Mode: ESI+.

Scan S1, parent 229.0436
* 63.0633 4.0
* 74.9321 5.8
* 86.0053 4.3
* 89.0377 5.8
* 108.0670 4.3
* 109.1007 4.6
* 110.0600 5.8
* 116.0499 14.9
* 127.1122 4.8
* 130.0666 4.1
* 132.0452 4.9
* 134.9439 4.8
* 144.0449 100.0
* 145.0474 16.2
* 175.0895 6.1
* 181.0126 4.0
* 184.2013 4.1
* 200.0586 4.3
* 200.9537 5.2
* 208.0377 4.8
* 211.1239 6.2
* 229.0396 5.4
Ion formula probably C12H9N2OS+. (p = 0.60). It comes off at 294 s.
Structure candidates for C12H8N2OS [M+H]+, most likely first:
Indothiazinone, O=C(c1nccs1)c1c[nH]c2ccccc12 0.38
other 0.62

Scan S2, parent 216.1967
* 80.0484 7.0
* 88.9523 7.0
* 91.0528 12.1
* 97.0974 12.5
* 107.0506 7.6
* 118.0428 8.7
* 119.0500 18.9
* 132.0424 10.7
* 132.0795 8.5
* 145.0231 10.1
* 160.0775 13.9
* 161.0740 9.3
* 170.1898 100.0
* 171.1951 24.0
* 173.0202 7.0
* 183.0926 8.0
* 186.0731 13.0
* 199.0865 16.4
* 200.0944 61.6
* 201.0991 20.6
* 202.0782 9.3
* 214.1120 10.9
Neutral losses: CH2O2 to 170.1898. Ion formula probably C12H26NO2+. Some main peaks are unassigned, so the spectrum may be mixed. It comes off at 277 s.

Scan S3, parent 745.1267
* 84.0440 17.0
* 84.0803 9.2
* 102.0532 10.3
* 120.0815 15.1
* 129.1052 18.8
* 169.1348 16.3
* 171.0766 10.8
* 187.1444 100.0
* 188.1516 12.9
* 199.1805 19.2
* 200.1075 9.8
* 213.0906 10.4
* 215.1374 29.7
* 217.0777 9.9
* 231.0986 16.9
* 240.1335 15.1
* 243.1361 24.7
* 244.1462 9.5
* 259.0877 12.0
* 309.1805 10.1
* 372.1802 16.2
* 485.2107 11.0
Fragments with one fitting formula: 120.0815 C8H10N+, 84.0803 C5H10N+, 84.0440 C4H6NO+. Possible markers: 120.0815 (phenylalanine immonium), 84.0440 (glutamate or glutamine fragment). No formula scored well. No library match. It comes off at 289 s.

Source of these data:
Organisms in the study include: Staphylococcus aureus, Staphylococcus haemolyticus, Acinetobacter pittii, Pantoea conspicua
Mass spectrometer: maXis
Method: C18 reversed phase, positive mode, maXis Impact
Extract: 50% methanol
Material: bacterial isolate extract
Title: Metabolome vs Metagenome Project
